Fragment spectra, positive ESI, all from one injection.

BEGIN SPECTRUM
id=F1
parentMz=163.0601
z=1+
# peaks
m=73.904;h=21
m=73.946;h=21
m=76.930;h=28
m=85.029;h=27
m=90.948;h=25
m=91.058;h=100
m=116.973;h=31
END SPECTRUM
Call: The ion is C6H11O5+. Much of the strong signal is not assigned to this ion. Eluted at 0.8 min.

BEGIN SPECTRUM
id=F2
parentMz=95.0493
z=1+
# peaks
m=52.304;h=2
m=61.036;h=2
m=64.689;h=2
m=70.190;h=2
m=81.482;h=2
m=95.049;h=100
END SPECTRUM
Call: The ion is C6H7O+. Possibly formed in the source. Eluted at 0.8 min.

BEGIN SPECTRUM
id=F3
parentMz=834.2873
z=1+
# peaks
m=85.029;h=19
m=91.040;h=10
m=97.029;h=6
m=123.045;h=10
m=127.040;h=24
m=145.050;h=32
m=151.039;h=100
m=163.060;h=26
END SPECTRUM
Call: Tentative composition C32H52NO24+. Eluted at 0.8 min.
Assigned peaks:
163.060 = C6H11O5+
151.039 = C8H7O3+
145.050 = C6H9O4+
127.040 = C6H7O3+
123.045 = C7H7O2+
97.029 = C5H5O2+
91.040 = C3H7O3+
85.029 = C4H5O2+

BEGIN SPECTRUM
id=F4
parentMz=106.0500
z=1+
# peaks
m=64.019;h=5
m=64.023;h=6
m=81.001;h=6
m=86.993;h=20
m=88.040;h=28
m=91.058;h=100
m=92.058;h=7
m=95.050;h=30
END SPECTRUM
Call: The ion is C3H8NO3+. Much of the strong signal is not assigned to this ion. Eluted at 1.0 min.

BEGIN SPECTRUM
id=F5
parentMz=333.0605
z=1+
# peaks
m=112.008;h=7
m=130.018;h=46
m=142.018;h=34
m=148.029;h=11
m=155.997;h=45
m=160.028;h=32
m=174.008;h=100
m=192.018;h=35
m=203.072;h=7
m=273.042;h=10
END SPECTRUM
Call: Likely calcium adduct ion: CaC10H17N2O8+. Eluted at 1.0 min.

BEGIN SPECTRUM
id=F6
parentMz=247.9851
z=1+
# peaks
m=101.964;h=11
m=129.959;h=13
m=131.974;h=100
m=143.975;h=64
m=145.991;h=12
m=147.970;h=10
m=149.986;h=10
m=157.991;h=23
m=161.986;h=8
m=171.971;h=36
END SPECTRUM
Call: Reads as inorganic or metal-containing ion. Eluted at 1.0 min.

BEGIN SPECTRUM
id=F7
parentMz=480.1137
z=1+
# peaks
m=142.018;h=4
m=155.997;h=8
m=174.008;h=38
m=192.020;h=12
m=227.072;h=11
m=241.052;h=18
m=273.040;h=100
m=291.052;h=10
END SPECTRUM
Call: Tentative composition C21H22NO12+. Eluted at 1.0 min.
Assigned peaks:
291.052 = C14H11O7+
273.040 = C14H9O6+
241.052 = C14H9O4+
227.072 = C14H11O3+

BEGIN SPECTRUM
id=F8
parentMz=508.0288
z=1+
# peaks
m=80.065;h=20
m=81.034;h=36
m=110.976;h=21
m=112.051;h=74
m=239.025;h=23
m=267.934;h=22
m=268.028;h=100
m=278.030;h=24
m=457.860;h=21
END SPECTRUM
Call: Small ions: 112.051 C4H6N3O+, 81.034 C5H5O+. Eluted at 1.1 min.

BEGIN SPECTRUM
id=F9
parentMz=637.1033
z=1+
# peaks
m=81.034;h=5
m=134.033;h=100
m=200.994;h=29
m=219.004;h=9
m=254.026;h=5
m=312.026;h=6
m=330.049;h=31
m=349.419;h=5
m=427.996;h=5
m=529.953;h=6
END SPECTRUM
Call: [2M+Na]+ of C9H14N3O7P; best candidate, uncertain: 2'-deoxycytidine 5'-monophosphate, Nc1ccn(C2CC(O)C(COP(=O)(O)O)O2)c(=O)n1. Class: Pyrimidine nucleotides. This ion alone may not settle the call. Eluted at 1.1 min.
Assigned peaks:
134.033 = C4H5N3NaO+
81.034 = C5H5O+

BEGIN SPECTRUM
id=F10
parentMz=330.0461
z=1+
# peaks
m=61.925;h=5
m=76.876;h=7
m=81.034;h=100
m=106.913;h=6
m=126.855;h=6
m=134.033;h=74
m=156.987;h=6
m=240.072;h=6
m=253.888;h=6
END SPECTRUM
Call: [M+Na]+ of C9H14N3O7P; best candidate, uncertain: 2'-deoxycytidine 5'-monophosphate, Nc1ccn(C2CC(O)C(COP(=O)(O)O)O2)c(=O)n1. Eluted at 1.2 min.
Assigned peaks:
134.033 = C4H5N3NaO+
81.034 = C5H5O+
Candidates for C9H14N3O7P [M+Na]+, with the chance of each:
2'-deoxycytidine 5'-monophosphate, Nc1ccn(C2CC(O)C(COP(=O)(O)O)O2)c(=O)n1 (64%)
2'-Deoxycytidine-3'-monophosphate, Nc1ccn(C2CC(OP(=O)(O)O)C(CO)O2)c(=O)n1 (9%)
Nc1ccn(C2OC(COP(=O)(O)O)CC2O)c(=O)n1 (8%)
none of these (19%)

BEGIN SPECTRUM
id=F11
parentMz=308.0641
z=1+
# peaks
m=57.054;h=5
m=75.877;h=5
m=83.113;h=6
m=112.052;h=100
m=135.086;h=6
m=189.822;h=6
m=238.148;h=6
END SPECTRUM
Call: [M+H]+ of C9H14N3O7P; a weak lead is 2'-deoxycytidine 5'-monophosphate, Nc1ccn(C2CC(O)C(COP(=O)(O)O)O2)c(=O)n1 or something close to it. Eluted at 1.3 min.
Assigned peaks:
112.052 = C4H6N3O+
Candidates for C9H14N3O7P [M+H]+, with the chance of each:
2'-deoxycytidine 5'-monophosphate, Nc1ccn(C2CC(O)C(COP(=O)(O)O)O2)c(=O)n1 (49%)
2'-Deoxycytidine-3'-monophosphate, Nc1ccn(C2CC(OP(=O)(O)O)C(CO)O2)c(=O)n1 (13%)
Nc1ccn(C2OC(COP(=O)(O)O)CC2O)c(=O)n1 (4%)
none of these (34%)

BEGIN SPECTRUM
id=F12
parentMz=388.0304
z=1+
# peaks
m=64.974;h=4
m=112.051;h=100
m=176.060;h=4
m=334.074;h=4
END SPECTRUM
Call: [M+H]+ of C9H15N3O10P2; best candidate, uncertain: 2'-deoxycytidine 5'-diphosphate, Nc1ccn(C2CC(O)C(COP(=O)(O)OP(=O)(O)O)O2)c(=O)n1. Eluted at 1.4 min.
Assigned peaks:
112.051 = C4H6N3O+
Candidates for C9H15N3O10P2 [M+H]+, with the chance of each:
2'-deoxycytidine 5'-diphosphate, Nc1ccn(C2CC(O)C(COP(=O)(O)OP(=O)(O)O)O2)c(=O)n1 (64%)
2'-Deoxycytidine 3',5'-diphosphate, Nc1ccn(C2CC(OP(=O)(O)O)C(COP(=O)(O)O)O2)c(=O)n1 (6%)
CC1OC(n2ccc(N)nc2=O)C(O)C1OP(=O)(O)OP(=O)(O)O (3%)
none of these (27%)

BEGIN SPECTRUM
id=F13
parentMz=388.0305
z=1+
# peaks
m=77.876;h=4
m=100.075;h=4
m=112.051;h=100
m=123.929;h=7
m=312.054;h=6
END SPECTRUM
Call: Likely 2'-deoxycytidine 5'-diphosphate, Nc1ccn(C2CC(O)C(COP(=O)(O)OP(=O)(O)O)O2)c(=O)n1 (C9H15N3O10P2, [M+H]+). Eluted at 1.9 min.
Assigned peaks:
112.051 = C4H6N3O+ from *n1ccc(N)nc1=O
100.075 = C5H10NO+
Candidates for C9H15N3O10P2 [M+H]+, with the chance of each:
2'-deoxycytidine 5'-diphosphate, Nc1ccn(C2CC(O)C(COP(=O)(O)OP(=O)(O)O)O2)c(=O)n1 (71%)
2'-Deoxycytidine 3',5'-diphosphate, Nc1ccn(C2CC(OP(=O)(O)O)C(COP(=O)(O)O)O2)c(=O)n1 (6%)
CC1OC(n2ccc(N)nc2=O)C(O)C1OP(=O)(O)OP(=O)(O)O (4%)
none of these (19%)

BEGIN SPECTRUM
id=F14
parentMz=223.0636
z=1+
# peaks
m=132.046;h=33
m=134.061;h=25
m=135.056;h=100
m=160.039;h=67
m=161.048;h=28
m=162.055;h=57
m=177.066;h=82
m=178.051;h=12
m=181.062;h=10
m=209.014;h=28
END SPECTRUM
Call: Small ions: 135.056 C7H7N2O+. Eluted at 2.0 min.

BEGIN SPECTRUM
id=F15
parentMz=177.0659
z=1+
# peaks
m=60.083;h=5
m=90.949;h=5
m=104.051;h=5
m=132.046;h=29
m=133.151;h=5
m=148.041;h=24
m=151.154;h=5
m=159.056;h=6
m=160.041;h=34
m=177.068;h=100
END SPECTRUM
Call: Likely formula C9H8N2O2 ([M+H]+, ion C9H9N2O2+). Eluted at 2.1 min.

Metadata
MS platform: Thermo Fusion
Material: metabolite standards
Run type: standard
Project: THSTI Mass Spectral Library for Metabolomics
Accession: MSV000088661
